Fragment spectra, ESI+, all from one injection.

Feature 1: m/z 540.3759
strong (>30%): 101.0714 [C4H9N2O+] 209.1285 [C11H17N2O2+] 226.1550 [C11H20N3O2+] 227.1390 [C11H19N2O3+] 241.1798 [C14H25O3+] 244.1656 [C11H22N3O3+] 297.2173 [C16H29N2O3+] 324.1554 [C15H22N3O5+]
medium (5-30%): 84.0450 [C4H6NO+] 87.0559 [C3H7N2O+] 95.0860 [C7H11+] 109.1015 [C8H13+] 116.1073 [C6H14NO+] 183.1745 [C12H23O+] 226.0824 [C9H12N3O4+] 269.2223 [C15H29N2O2+] 285.2061 [C16H29O4+] 306.1447 506.3225
weak (<5%): 83.0862 89.0603 133.0860 181.1334 252.1958 [C15H26NO2+] 307.1287 425.2762 [C21H37N4O5+] 460.3169 488.3121
Annotation: Tentatively CCCCCCCCCCCC(=O)NC(CC(N)=O)C(=O)NC(CCC(N)=O)C(=O)NC(C=O)CC(C)C or a related isomer (C27H49N5O6, [M+H]+). RT 2389 s.
Possible structures for C27H49N5O6 [M+H]+ (probability): CCCCCCCCCCCC(=O)NC(CC(N)=O)C(=O)NC(CCC(N)=O)C(=O)NC(C=O)CC(C)C, p=0.57; other, p=0.43

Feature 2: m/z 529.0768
strong (>30%): 485.0868 [C27H17O9+] 529.0765 [precursor]
medium (5-30%): 349.1460 486.0904 501.0815 [C27H17O10+]
weak (<5%): 179.0704 331.1359 473.0867 482.0956 484.0789 502.0858 511.0656 [C28H15O10+] 511.1025
Annotation: Best ion formula, uncertain: C28H17O11+. RT 2390 s.

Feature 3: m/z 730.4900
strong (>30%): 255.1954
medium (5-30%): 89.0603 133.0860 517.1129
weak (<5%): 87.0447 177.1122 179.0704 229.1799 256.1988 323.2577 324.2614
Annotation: By mass alone: 89.0603 C4H9O2+. Possible markers: 89.0603 (polyethylene glycol unit). Ranked ion formulas (unconfirmed): C42H68NO9+ (77% of fragment height). If right, neutral C42H67NO9, [M+H]+. RT 2392 s.

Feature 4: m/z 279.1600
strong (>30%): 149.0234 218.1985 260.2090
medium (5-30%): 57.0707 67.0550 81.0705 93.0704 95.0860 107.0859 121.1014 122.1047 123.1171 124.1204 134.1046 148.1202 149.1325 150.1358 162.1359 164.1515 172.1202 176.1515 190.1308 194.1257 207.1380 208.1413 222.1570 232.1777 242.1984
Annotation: Likely formula C16H22O4 ([M+H]+, ion C16H23O4+). RT 2393 s.

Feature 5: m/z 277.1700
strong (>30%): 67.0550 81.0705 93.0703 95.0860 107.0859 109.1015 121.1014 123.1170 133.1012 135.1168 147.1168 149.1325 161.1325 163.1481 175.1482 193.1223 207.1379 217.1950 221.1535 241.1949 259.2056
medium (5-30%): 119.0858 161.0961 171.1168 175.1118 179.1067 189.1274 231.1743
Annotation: Neutral losses: HCl to 241.1949. By mass alone: 171.1168 C13H15+, 163.1481 C12H19+, 161.1325 C12H17+, 149.1325 C11H17+, 147.1168 C11H15+, 135.1168 C10H15+, 133.1012 C10H13+, 123.1170 C9H15+, 121.1014 C9H13+, 119.0858 C9H11+, 109.1015 C8H13+, 95.0860 C7H11+, 93.0703 C7H9+, 81.0705 C6H9+, 67.0550 C5H7+. RT 2394 s.

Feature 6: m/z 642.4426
strong (>30%): 255.1954 [C15H27O3+]
medium (5-30%): 89.0603 [C4H9O2+] 133.0861 [C6H13O3+] 256.1989 349.1459
weak (<5%): 114.1281 177.1122 324.2614 348.1378
Annotation: Likely formula C31H60O12 ([M+NH4]+, ion C31H64NO12+). RT 2395 s.

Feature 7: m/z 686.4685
strong (>30%): 255.1953 [C15H27O3+]
medium (5-30%): 89.0603 [C4H9O2+] 133.0860 [C6H13O3+] 349.1459
weak (<5%): 177.1122 256.1988 323.2580 324.2613 350.1490
Annotation: Likely formula C33H64O13 ([M+NH4]+, ion C33H68NO13+). RT 2396 s.
Possible structures for C33H64O13 [M+NH4]+ (probability): CC(=O)CCCCCCCCCCC(=O)OCCOCCOCCOCCOCCOCCOCCOCCOCCOCCO (in silico), p=0.13; other, p=0.87

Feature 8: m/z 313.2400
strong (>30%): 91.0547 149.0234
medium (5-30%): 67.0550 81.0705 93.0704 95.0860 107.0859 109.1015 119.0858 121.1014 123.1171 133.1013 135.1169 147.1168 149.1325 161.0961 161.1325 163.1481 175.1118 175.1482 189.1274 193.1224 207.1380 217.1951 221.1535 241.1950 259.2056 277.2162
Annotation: By mass alone: 163.1481 C12H19+, 149.1325 C11H17+, 135.1169 C10H15+, 123.1171 C9H15+, 121.1014 C9H13+, 109.1015 C8H13+, 107.0859 C8H11+, 95.0860 C7H11+, 93.0704 C7H9+, 91.0547 C7H7+, 81.0705 C6H9+, 67.0550 C5H7+. Possible markers: 91.0547 (benzyl or tropylium). RT 2401 s.

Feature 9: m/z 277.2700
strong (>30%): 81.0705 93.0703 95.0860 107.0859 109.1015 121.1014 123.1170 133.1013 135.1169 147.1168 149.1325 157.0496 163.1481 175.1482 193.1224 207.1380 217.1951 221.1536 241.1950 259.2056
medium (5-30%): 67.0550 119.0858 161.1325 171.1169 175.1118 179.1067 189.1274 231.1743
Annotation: By mass alone: 67.0550 C5H7+. RT 2402 s.

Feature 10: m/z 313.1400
strong (>30%): 91.0547 [C7H7+] 149.0234 [C8H5O3+]
medium (5-30%): 67.0550 [C5H7+] 81.0705 [C6H9+] 93.0704 [C7H9+] 95.0860 [C7H11+] 107.0859 [C8H11+] 109.1016 [C8H13+] 121.1015 [C9H13+] 123.1171 [C9H15+] 133.1013 [C10H13+] 135.1169 [C10H15+] 147.1169 [C11H15+] 149.1325 [C11H17+] 161.1326 [C12H17+] 163.1482 [C12H19+] 171.1169 [C13H15+] 175.1119 [C12H15O+] 175.1483 [C13H19+] 193.1224 [C12H17O2+] 207.1381 [C13H19O2+] 217.1951 241.1951 259.2057 277.2162
weak (<5%): 105.0703 [C8H9+] 119.0858 [C9H11+] 161.0962 [C11H13O+]
Annotation: Best ion formula, uncertain: C14H21N2O6+. The call may need more than this one scan. RT 2403 s.

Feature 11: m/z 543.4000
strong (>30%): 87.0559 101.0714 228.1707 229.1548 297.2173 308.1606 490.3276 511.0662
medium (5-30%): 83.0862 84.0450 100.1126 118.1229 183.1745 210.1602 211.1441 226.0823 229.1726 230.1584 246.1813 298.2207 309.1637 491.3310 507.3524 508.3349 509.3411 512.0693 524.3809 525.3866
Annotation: By mass alone: 118.1229 C6H16NO+, 101.0714 C4H9N2O+, 100.1126 C6H14N+, 87.0559 C3H7N2O+, 84.0450 C4H6NO+, 83.0862 C6H11+. Possible markers: 84.0450 (glutamate or glutamine fragment). RT 2407 s.

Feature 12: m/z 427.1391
strong (>30%): 139.0391 [C7H7O3+] 167.0704 [C9H11O3+] 171.1381 257.0809 [C15H13O4+] 271.0602 [C15H11O5+] 273.0758 [C15H13O5+] 288.0993 [C16H16O5+•] 349.1460 [C22H21O4+]
medium (5-30%): 84.0451 87.0559 101.0714 123.0444 [C7H7O2+] 151.0391 [C8H7O3+] 227.0704 [C14H11O3+] 228.0782 [C14H12O3+•] 229.0863 [C14H13O3+] 243.0653 [C14H11O4+] 245.0810 [C14H13O4+] 255.0653 [C15H11O4+] 256.0731 [C15H12O4+•] 271.0966 [C16H15O4+] 287.0915 [C16H15O5+] 349.1076 [C21H17O5+] 350.1494 367.1180 [C21H19O6+] 377.1020 [C22H17O6+] 395.1129 [C22H19O7+] 409.1284 [C23H21O7+]
Annotation: Composition C23H23O8+; not identified further. RT 2408 s.

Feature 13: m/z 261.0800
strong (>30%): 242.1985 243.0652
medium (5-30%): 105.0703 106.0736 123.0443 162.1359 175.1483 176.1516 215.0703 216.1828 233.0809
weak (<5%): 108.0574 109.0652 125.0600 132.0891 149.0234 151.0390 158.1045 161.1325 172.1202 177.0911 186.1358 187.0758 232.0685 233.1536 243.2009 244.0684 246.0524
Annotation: By mass alone: 123.0443 C7H7O2+, 105.0703 C8H9+. RT 2408 s.

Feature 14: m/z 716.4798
strong (>30%): 89.0603 [C4H9O2+] 285.2060 [C16H29O4+]
medium (5-30%): 133.0860 [C6H13O3+] 177.1122 [C8H17O4+] 241.1798 [C14H25O3+] 286.2092 329.2322 [C18H33O5+] 373.2584 [C20H37O6+] 417.2846
weak (<5%): 86.0971 87.0447 114.1281 179.0704 259.0601 311.2220 349.1461 [C22H21O4+] 461.3118
Annotation: Best ion formula, uncertain: C34H70NO14+. RT 2412 s.

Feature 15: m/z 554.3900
strong (>30%): 255.1954 [C15H27O3+]
medium (5-30%): 89.0603 [C4H9O2+] 133.0860 [C6H13O3+] 215.0703 [C13H11O3+] 259.0601 463.1386
weak (<5%): 256.1988 260.0635 491.1335
Annotation: Best ion formula, uncertain: C27H56NO10+. The call may need more than this one scan. RT 2416 s.

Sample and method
Sample origin: Aspergillus nidulans
Acquired on: Q Exactive
Preparation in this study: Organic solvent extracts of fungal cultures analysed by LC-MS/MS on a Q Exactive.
Sample metadata: strain: FGSC A4; extract: organic solvent extract; genotype: rpdA knockdown
Dataset: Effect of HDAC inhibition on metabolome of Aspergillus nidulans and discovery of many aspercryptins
